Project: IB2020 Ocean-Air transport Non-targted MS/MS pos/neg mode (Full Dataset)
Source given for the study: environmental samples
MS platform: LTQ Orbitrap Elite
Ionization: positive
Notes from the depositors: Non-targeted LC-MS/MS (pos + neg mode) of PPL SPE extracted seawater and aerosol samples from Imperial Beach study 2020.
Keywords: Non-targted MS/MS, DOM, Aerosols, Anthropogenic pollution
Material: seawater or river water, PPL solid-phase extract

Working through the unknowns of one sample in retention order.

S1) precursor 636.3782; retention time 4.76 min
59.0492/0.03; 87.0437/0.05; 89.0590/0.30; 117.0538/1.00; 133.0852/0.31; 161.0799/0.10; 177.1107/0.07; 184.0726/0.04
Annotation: [M+NH4]+ of C27H54O15, probably COC(=O)COCCOCCOCCOCCOCCOCCOCCOCCOCCOCCOCCOCCO. Estimated probability 0.73.
Candidates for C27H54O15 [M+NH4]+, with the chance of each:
COC(=O)COCCOCCOCCOCCOCCOCCOCCOCCOCCOCCOCCOCCO 73%
O=C(O)CCOCCOCCOCCOCCOCCOCCOCCOCCOCCOCCOCCOCCO 6%
something else 21%
Peaks:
87.0437 = C4H7O2+
89.0590 = C4H9O2+ (*CCOCCO)
117.0538 = C5H9O3+
133.0852 = C6H13O3+ (*CCOCCOCCO)
161.0799 = C7H13O4+
177.1107 = C8H17O4+ (*CCOCCOCCOCCO)

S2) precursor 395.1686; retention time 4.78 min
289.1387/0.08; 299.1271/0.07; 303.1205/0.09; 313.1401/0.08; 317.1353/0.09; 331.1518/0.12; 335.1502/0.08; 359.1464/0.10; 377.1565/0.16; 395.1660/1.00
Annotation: C20H27O8+; most likely C20H26O8 as [M+H]+. No structure assigned.

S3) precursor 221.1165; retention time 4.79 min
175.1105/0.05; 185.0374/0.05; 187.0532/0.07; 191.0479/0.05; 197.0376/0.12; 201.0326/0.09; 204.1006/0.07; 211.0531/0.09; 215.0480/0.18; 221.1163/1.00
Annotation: The ion is C13H17O3+. This scan alone may not settle the call.

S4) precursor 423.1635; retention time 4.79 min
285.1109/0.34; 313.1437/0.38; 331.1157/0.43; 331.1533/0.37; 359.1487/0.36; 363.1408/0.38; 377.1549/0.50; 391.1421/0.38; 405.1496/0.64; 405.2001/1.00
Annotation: Mass differences fit C2H4O2 to 363.1408.

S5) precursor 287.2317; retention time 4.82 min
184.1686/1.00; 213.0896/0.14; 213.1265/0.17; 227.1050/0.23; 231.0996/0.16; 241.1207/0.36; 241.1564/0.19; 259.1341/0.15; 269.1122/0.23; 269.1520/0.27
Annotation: Ion formula probably C15H31N2O3+. This scan alone may not settle the call.

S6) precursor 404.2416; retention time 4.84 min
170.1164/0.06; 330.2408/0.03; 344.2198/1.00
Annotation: The ion is C23H34NO5+. This scan alone may not settle the call. Estimated probability 0.93.
Peaks:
170.1164 = C9H16NO2+
344.2198 = C21H30NO3+ (loss of C2H4O2)

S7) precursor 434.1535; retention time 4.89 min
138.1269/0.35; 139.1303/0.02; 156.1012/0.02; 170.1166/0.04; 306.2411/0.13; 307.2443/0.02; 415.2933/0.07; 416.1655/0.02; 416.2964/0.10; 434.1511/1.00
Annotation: Low-mass fragments fit 170.1166 C9H16NO2+, 156.1012 C8H14NO2+, 138.1269 C9H16N+.

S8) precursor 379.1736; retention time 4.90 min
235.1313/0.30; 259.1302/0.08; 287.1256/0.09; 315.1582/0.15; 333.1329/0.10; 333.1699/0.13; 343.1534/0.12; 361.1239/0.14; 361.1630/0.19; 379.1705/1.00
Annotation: Mass differences fit H2O to 361.1630, CH2O2 + H2O to 315.1582. Formula candidates: C21H23N4O3+ 0.14.

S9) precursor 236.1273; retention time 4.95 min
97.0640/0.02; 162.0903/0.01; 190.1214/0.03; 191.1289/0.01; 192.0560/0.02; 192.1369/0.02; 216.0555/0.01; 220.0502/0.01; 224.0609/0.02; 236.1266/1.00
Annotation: C13H18NO3+; most likely C13H17NO3 as [M+H]+. No structure assigned. Estimated probability 0.76.
Peaks:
97.0640 = C6H9O+
162.0903 = C10H12NO+ (loss of C3H6O2)
190.1214 = C12H16NO+ (loss of CH2O2)
191.1289 = C12H17NO+•
192.1369 = C12H18NO+ (loss of CO2)
236.1266 = precursor

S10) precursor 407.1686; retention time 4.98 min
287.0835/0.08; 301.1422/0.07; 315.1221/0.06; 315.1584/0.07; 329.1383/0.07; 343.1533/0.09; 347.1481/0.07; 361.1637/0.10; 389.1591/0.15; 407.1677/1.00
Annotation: C21H27O8+; most likely C21H26O8 as [M+H]+. No structure assigned. Estimated probability 0.77.
Peaks:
301.1422 = C18H21O4+
315.1584 = C19H23O4+ (loss of C2H4O4)
347.1481 = C19H23O6+ (loss of C2H4O2)
361.1637 = C20H25O6+ (loss of CH2O2)
407.1677 = precursor

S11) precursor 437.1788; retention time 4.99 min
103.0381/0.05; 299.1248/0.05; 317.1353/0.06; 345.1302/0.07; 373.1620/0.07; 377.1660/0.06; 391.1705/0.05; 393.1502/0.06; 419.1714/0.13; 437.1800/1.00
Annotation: The ion is C22H29O9+.

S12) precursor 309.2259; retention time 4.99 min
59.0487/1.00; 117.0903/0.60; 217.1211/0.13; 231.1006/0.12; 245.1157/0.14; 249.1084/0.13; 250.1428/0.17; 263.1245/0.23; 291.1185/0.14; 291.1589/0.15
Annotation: C15H33O6+; most likely C15H32O6 as [M+H]+. No structure assigned. Class: Organooxygen compounds. Estimated probability 0.83.
Candidates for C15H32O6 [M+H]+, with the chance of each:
PPG (5), CC(O)COC(C)COC(C)COC(C)COC(C)CO 30%
CC(O)COC(C)COCC(C)OCC(C)OCC(C)O 22%
CC(O)COCC(C)OC(C)COCC(C)OC(C)CO 3%
something else 45%
Peaks:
59.0487 = C3H7O+
117.0903 = C6H13O2+

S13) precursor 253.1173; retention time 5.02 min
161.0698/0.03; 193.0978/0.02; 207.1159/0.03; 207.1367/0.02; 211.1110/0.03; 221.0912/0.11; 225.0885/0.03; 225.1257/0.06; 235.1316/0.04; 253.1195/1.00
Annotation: Mass differences fit CH4O to 221.0912.

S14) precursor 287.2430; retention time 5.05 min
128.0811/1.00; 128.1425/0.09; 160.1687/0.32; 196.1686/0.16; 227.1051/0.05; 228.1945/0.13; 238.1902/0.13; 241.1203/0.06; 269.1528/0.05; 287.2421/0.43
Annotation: C14H31N4O2+; most likely C14H30N4O2 as [M+H]+. No structure assigned. Estimated probability 0.78.
Peaks:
128.0811 = C5H10N3O+
128.1425 = C8H18N+
160.1687 = C9H22NO+
196.1686 = C12H22NO+ (loss of C2H9N3O)
228.1945 = C13H26NO2+ (loss of CH5N3)
238.1902 = C13H24N3O+ (loss of CH7NO)
287.2421 = precursor

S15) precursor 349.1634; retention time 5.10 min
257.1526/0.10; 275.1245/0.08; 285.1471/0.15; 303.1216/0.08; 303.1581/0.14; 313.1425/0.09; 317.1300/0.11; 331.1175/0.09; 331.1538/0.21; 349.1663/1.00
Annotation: Mass differences fit 2 H2O to 313.1425, CH2O2 to 303.1581, C2H6O to 303.1216, CH2O2 + H2O to 285.1471.

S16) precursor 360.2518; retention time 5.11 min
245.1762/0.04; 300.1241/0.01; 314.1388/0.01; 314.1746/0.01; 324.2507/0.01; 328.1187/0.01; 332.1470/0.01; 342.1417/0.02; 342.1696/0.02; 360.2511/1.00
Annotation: Ion formula probably C22H34NO3+.

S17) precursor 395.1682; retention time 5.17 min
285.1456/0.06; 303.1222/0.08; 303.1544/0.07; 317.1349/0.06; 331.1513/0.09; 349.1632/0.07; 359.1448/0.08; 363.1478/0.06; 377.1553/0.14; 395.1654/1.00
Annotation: C20H27O8+; most likely C20H26O8 as [M+H]+. No structure assigned.

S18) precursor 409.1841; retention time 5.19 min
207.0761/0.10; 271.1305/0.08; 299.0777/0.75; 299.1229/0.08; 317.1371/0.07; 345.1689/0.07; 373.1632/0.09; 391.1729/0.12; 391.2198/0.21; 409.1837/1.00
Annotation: Ion formula probably C21H29O8+.

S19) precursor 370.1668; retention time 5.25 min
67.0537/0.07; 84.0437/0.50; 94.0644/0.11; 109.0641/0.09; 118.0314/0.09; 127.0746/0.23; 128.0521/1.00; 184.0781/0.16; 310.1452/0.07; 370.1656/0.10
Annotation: C18H28NO5S+; most likely C18H27NO5S as [M+H]+. No structure assigned. Estimated probability 0.84.
Peaks:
67.0537 = C5H7+
84.0437 = C4H6NO+
94.0644 = C6H8N+
109.0641 = C7H9O+
118.0314 = C4H8NOS+
127.0746 = C7H11O2+
128.0521 = C6H10NS+
184.0781 = C9H14NOS+
310.1452 = C16H24NO3S+ (loss of C2H4O2)
370.1656 = precursor

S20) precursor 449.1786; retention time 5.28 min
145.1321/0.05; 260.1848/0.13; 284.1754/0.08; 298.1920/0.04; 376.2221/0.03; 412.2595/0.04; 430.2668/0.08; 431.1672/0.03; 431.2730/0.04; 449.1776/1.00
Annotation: Ion formula probably C23H29O9+. This scan alone may not settle the call.

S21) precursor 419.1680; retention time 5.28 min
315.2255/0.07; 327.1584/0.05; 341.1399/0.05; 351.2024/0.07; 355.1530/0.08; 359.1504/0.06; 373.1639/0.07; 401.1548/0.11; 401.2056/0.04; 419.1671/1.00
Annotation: The ion is C22H27O8+. This scan alone may not settle the call.

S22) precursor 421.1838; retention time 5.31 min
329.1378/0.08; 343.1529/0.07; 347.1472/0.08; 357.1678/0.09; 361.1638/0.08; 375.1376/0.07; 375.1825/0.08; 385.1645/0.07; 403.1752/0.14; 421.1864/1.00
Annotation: Mass differences fit CH2O2 + H2O to 357.1678.

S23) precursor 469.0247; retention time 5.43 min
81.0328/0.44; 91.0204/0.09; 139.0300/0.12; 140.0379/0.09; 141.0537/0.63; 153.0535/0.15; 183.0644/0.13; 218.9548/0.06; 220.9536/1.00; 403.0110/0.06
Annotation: Low-mass fragments fit 153.0535 C8H9O3+, 141.0537 C7H9O3+, 81.0328 C5H5O+.

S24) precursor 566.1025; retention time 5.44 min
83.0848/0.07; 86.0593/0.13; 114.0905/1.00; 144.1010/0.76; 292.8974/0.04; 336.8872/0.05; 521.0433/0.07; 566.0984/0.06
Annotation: Low-mass fragments fit 144.1010 C7H14NO2+, 114.0905 C6H12NO+, 86.0593 C4H8NO+, 83.0848 C6H11+.

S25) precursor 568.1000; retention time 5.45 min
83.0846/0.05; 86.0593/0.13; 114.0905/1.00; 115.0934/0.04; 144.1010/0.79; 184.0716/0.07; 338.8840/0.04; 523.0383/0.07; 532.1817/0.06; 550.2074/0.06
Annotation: Low-mass fragments fit 144.1010 C7H14NO2+, 114.0905 C6H12NO+, 86.0593 C4H8NO+, 83.0846 C6H11+.

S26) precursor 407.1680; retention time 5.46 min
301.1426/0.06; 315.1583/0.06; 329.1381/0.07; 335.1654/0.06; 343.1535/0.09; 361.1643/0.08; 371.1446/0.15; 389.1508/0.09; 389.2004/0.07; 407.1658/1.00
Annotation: The ion is C21H27O8+. This scan alone may not settle the call.

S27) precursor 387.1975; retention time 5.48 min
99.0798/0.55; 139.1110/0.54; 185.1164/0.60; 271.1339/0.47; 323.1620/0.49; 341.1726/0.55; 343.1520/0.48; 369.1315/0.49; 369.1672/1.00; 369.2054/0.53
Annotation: Ion formula probably C17H32NaO8+. This ion alone may not settle the call.

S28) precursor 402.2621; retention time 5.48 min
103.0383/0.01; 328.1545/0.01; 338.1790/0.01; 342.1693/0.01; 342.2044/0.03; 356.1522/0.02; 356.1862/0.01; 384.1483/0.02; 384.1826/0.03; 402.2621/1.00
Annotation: Ion formula probably C24H36NO4+.

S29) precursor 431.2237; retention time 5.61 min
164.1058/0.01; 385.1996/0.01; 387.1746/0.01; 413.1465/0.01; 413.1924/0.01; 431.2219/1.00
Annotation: Ion formula probably C19H36NaO9+. This ion alone may not settle the call.

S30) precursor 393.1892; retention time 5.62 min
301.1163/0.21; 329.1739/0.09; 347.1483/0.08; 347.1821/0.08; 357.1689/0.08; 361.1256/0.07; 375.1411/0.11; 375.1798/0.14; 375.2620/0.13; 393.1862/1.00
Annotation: C21H29O7+; most likely C21H28O7 as [M+H]+. No structure assigned.

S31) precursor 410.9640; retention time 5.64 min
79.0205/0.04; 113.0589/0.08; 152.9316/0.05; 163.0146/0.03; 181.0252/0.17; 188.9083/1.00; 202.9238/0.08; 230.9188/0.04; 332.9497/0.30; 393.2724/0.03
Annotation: Reads as inorganic or metal-containing ion. Estimated probability 0.80.

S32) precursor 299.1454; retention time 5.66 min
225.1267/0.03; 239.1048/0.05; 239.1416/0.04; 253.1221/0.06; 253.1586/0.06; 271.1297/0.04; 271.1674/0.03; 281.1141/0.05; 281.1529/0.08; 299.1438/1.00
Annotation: No confident match or formula.

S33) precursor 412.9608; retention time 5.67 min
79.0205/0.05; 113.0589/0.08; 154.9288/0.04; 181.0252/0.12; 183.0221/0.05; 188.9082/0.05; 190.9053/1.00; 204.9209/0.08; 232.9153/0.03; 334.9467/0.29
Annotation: Reads as inorganic or metal-containing ion. Estimated probability 0.80.

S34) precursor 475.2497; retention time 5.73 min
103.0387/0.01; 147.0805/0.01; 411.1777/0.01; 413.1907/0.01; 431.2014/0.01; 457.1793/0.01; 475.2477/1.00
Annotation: The ion is C21H40NaO10+. This ion alone may not settle the call.
